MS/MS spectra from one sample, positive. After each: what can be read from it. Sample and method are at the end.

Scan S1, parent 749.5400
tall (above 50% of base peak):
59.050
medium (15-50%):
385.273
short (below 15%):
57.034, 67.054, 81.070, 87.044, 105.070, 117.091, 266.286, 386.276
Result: Small ions: 117.091 C6H13O2+, 105.070 C8H9+, 87.044 C4H7O2+, 81.070 C6H9+, 67.054 C5H7+, 59.050 C3H7O+, 57.034 C3H5O+. Tentative formulas, best first: C40H77O12+ 0.41. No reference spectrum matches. Retention 9.4 min.

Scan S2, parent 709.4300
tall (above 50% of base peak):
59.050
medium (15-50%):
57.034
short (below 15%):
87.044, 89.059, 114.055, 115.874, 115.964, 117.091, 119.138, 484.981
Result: Small ions: 117.091 C6H13O2+, 114.055 C5H8NO2+, 89.059 C4H9O2+, 87.044 C4H7O2+, 59.050 C3H7O+, 57.034 C3H5O+. Formula: undetermined. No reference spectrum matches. Retention 9.7 min.

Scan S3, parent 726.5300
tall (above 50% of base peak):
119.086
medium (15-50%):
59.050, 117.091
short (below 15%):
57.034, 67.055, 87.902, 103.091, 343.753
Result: Tentative formulas, best first: C44H72NO7+ 0.78. The first would be C44H71NO7 as [M+H]+. Under C44H72NO7+: main product ions: 119.086 C9H11+, 117.091 C6H13O2+, 67.055 C5H7+, 59.050 C3H7O+, 57.034 C3H5O+. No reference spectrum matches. Retention 9.9 min.

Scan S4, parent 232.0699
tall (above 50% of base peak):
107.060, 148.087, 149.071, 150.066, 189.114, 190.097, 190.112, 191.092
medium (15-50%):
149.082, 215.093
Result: Small ions: 148.087 C8H10N3+, 107.060 C6H7N2+. Formula: undetermined. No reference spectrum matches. Retention 11.7 min.

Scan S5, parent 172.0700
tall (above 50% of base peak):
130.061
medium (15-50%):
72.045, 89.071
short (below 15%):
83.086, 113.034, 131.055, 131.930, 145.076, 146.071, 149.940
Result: Likely formula C6H9N3O3 ([M+H]+, ion C6H10N3O3+). Confidence 0.86. Retention 11.7 min.
Peak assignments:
- 130.061 C4H8N3O2+
- 113.034 C4H5N2O2+
- 89.071 C3H9N2O+
- 72.045 C3H6NO+

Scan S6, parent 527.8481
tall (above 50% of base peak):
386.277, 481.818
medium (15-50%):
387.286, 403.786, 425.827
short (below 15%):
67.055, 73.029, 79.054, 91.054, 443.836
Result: Small ions: 91.054 C7H7+, 79.054 C6H7+, 73.029 C3H5O2+, 67.055 C5H7+. Formula: undetermined. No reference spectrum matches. Retention 11.7 min.

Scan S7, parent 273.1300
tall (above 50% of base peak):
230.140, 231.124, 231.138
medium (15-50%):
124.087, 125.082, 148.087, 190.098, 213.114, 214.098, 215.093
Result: Small ions: 125.082 C5H9N4+. Formula: undetermined. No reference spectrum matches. Retention 11.7 min.

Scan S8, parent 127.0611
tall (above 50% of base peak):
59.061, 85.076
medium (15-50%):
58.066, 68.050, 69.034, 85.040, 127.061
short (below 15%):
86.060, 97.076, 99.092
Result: Likely formula C4H6N4O ([M+H]+, ion C4H7N4O+). Retention 11.8 min.

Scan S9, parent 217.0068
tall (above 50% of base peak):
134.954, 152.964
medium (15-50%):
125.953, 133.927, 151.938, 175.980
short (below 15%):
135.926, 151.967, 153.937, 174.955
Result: Reads as inorganic or metal-containing ion. Confidence 0.80. Retention 11.9 min.

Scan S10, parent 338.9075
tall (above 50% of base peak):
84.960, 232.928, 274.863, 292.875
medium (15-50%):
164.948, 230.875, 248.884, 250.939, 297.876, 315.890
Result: Reads as inorganic or metal-containing ion. Confidence 0.65. Retention 11.9 min.

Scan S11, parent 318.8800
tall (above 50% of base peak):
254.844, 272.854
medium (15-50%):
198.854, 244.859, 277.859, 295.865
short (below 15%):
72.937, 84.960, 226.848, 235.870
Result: Reads as inorganic or metal-containing ion. Confidence 0.80. Retention 12.0 min.

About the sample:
Organism: Mus musculus
Instrument: Q Exactive
Preparation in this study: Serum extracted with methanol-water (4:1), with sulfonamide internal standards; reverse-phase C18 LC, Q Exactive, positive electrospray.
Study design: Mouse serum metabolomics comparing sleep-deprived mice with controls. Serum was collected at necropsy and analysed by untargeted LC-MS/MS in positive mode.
Material: serum
Strain: C57BL/6N
Method: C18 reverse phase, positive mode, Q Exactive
Treatment: control (no sleep deprivation)
Health: healthy
Extract: methanol-water (4:1)
Dataset: ONR Primary - plasma
